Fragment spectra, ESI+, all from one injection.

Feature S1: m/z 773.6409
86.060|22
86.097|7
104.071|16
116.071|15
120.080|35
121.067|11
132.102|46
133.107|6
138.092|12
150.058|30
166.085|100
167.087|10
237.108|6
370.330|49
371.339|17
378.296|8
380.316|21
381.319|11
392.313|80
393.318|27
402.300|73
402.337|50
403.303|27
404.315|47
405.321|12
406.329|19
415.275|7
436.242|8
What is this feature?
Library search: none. No formula scored well. Low-mass fragments fit 132.102 C6H14NO2+, 104.071 C4H10NO2+, 86.060 C4H8NO+. Retention 527 s.

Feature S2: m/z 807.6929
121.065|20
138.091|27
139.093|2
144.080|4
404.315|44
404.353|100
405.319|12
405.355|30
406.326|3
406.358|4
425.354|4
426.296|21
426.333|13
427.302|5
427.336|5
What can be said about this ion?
The ion at 404.353 would be the monomer if this is a proton-bound dimer. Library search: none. No formula scored well. Low-mass fragments fit 138.091 C8H12NO+, 121.065 C8H9O+. Retention 552 s.

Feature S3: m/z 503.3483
94.065|17 C6H8N+
109.100|3
118.064|7 C8H8N+
120.043|22 C7H6NO+
136.075|53 C8H10NO+
137.079|4
146.060|90 C9H8NO+
147.063|13
148.038|6 C8H6NO2+
150.054|17 C8H8NO2+
156.044|5 C10H6NO+
163.086|15 C9H11N2O+
164.070|12 C9H10NO2+
174.055|100 C10H8NO2+
175.058|9
191.081|9 C10H11N2O2+
192.066|72 C10H10NO3+
193.069|9
202.050|39 C11H8NO3+
203.053|7
209.092|17 C10H13N2O3+
220.061|22 C11H10NO4+
237.086|28 C11H13N2O4+
238.091|4
284.296|45
285.298|9
382.295|5 C22H40NO4+
501.377|18
Best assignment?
Likely formula C29H46N2O5 ([M+H]+, ion C29H47N2O5+). Confidence 0.85. Retention 534 s.
Ranked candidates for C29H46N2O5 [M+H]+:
  CCCCCCCCCCCCCCCCCC(=O)NC(CC(=O)c1ccccc1NC=O)C(=O)O (in silico): 0.19
  not listed: 0.81

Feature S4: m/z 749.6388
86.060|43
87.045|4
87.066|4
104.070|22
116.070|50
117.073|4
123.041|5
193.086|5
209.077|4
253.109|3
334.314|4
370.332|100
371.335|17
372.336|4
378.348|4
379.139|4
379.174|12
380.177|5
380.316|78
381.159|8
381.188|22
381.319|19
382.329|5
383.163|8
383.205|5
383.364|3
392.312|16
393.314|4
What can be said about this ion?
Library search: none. No formula scored well. Low-mass fragments fit 116.070 C5H10NO2+, 104.070 C4H10NO2+, 86.060 C4H8NO+. Retention 525 s.

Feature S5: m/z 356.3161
81.070|13 C6H9+
83.085|4
85.101|10 C6H13+
90.055|100 C3H8NO2+
91.057|4
95.085|25 C7H11+
96.089|3
97.100|6 C7H13+
109.101|17 C8H13+
111.116|3
123.116|5 C9H15+
137.131|4
267.268|4
Which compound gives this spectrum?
Tentative composition C21H42NO3+. A better scan would help confirm this. Confidence 0.86. Retention 528 s.

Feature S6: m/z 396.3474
79.054|4 C6H7+
81.070|10 C6H9+
83.087|7
86.096|90 C5H12N+
93.072|5
95.084|10
97.100|13 C7H13+
106.049|7 C3H8NO3+
107.086|4 C8H11+
109.101|7 C8H13+
111.116|7 C8H15+
114.090|20
115.086|4
121.101|8 C9H13+
123.040|4
128.071|5 C6H10NO2+
132.101|100 C6H14NO2+
133.102|12
135.115|9
151.148|4
177.126|4
181.079|4
197.077|5
207.100|4
209.075|5
247.242|6 C18H31+
265.139|4
284.296|9
Annotation?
Tentatively the lipid FA 18:1 amide of norleucine (C24H45NO3, [M+H]+). Confidence 0.52. Retention 538 s.

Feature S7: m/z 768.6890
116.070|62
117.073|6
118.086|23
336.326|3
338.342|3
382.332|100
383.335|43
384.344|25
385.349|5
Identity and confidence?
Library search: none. No formula scored well. Low-mass fragments fit 118.086 C5H12NO2+, 116.070 C5H10NO2+. Retention 549 s.

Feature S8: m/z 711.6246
85.101|2
90.055|88 C3H8NO2+
91.058|3
95.085|4 C7H11+
97.101|3
109.101|4
111.116|2
123.116|4
249.258|3
267.268|17 C18H35O+
268.272|4
338.306|5
356.316|100 C21H42NO3+
357.319|22
358.323|3
Annotation?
Tentative composition C42H83N2O6+. Likely class: Carboxylic acids and derivatives. Confidence 0.82. Retention 529 s.

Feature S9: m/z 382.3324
85.100|5 C6H13+
86.059|38 C4H8NO+
86.097|37 C5H12N+
87.045|13 C4H7O2+
95.085|15 C7H11+
104.071|5 C4H10NO2+
109.101|6 C8H13+
116.071|100 C5H10NO2+
117.074|8
118.086|9 C5H12NO2+
121.064|5 C8H9O+
123.042|7
123.082|7
123.118|5
132.102|29 C6H14NO2+
164.075|4
183.065|4
193.082|4
197.078|4
209.078|9
253.107|4
255.119|4
267.123|7
382.328|6 precursor
What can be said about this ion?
Likely formula C23H43NO3 ([M+H]+, ion C23H44NO3+). Confidence 0.84. Retention 542 s.

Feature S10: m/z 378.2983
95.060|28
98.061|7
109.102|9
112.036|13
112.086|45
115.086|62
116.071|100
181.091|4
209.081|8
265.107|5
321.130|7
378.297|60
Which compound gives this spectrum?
Composition C21H41NNaO3+; not identified further. This ion alone may not settle the call. Retention 530 s.

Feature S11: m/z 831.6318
104.052|17 C4H10NS+
133.031|11 C5H9O2S+
150.058|100 C5H12NO2S+
151.061|6
152.054|4
368.316|17 C22H42NO3+
369.321|4
370.316|2
398.310|3
416.320|29 C26H44N2S+•
417.323|7
Which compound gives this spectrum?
[2M+H]+ of C23H45NO3S; a weak lead is N-Stearoyl Methionine, CCCCCCCCCCCCCCCCCC(=O)NC(CCSC)C(=O)O or something close to it. Likely class: Carboxylic acids and derivatives. This ion alone may not settle the call. Confidence 0.51. Retention 544 s.

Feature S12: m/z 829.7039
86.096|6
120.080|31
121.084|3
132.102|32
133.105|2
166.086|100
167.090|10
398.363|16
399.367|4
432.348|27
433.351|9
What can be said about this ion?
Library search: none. No formula scored well. Low-mass fragments fit 166.086 C9H12NO2+, 132.102 C6H14NO2+, 120.080 C8H10N+, 86.096 C5H12N+. Commonly read as 120.080 (phenylalanine immonium), though other structures fit. Retention 557 s.

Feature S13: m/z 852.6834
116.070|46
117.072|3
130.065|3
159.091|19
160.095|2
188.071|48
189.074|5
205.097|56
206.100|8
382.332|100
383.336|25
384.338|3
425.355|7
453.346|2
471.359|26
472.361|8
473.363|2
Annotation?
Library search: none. No formula scored well. Low-mass fragments fit 159.091 C10H11N2+, 116.070 C5H10NO2+. Commonly read as 159.091 (tryptophan immonium), though other structures fit. Retention 546 s.

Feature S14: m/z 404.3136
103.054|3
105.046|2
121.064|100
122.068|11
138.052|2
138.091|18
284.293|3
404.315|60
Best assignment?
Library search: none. No formula scored well. Low-mass fragments fit 138.091 C8H12NO+, 121.064 C8H9O+. Retention 549 s.

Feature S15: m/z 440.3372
81.070|4
82.064|4 C5H8N+
85.100|3
95.085|5 C7H11+
96.044|3
98.060|5 C5H8NO+
109.101|4
110.060|6 C6H8NO+
111.044|11 C6H7O2+
112.075|3
113.059|2
114.055|9 C5H8NO2+
120.044|2
123.115|2
128.070|8 C6H10NO2+
138.055|15 C7H8NO2+
139.038|27 C7H7O3+
140.043|3
156.065|100 C7H10NO3+
157.050|23 C7H9O4+
158.053|2
174.076|31 C7H12NO4+
175.079|3
267.271|4
284.294|5 C18H38NO+
366.338|8
367.338|3
440.337|35 precursor
Identity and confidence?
Tentative composition C25H46NO5+. Confidence 0.54. Retention 528 s.

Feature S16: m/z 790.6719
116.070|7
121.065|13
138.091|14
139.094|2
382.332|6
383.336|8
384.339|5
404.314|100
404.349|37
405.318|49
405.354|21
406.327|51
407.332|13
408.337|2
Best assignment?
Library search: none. No formula scored well. Low-mass fragments fit 138.091 C8H12NO+, 121.065 C8H9O+, 116.070 C5H10NO2+. Retention 551 s.

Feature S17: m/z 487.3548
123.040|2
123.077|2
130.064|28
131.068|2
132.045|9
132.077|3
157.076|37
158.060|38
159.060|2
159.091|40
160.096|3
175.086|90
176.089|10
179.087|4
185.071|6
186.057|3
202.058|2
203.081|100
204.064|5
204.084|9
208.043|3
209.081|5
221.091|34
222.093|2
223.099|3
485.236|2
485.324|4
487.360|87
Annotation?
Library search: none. No formula scored well. Low-mass fragments fit 159.091 C10H11N2+, 157.076 C10H9N2+, 130.064 C9H8N+. Commonly read as 159.091 (tryptophan immonium), 130.064 (indole methylene), though other structures fit. Retention 533 s.

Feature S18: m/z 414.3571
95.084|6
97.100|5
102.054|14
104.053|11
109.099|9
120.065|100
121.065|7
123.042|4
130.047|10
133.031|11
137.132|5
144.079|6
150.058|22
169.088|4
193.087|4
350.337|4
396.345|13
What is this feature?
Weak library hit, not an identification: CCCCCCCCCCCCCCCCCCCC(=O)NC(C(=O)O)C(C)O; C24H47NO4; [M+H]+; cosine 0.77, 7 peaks. Ranked ion formulas (unconfirmed): C24H48NO4+ 0.84. Top candidate: [M+H]+ of C24H47NO4. Under C24H48NO4+: peaks explained: 396.345 C24H46NO3+, 137.132 C10H17+, 120.065 C4H10NO3+, 102.054 C4H8NO2+. Mass differences fit H2O to 396.345. Retention 539 s.

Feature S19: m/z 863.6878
120.081|32 C8H10N+
166.086|100 C9H12NO2+
167.089|10
432.348|16 C27H46NO3+
433.352|4
Best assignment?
[2M+H]+ of C27H45NO3; a weak lead is N-Stearoyl phenylalanine, CCCCCCCCCCCCCCCCCC(=O)NC(Cc1ccccc1)C(=O)O or something close to it. This ion alone may not settle the call. Confidence 0.57. Retention 559 s.

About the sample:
Instrument: maXis
Preparation in this study: Fatty acids chemically coupled to amines; crude mixtures analysed by LC-MS/MS on a Bruker maXis Q-ToF in positive mode, Kinetex polar C18 column, water/acetonitrile with 0.1% formic acid gradient.
Sample metadata: method: LC-MS/MS positive mode, maXis Q-ToF; material: synthetic N-acyl amide mixture from C18:0 fatty acid; run type: standard
Project: Synthetic mixtures of acyl amides
Repository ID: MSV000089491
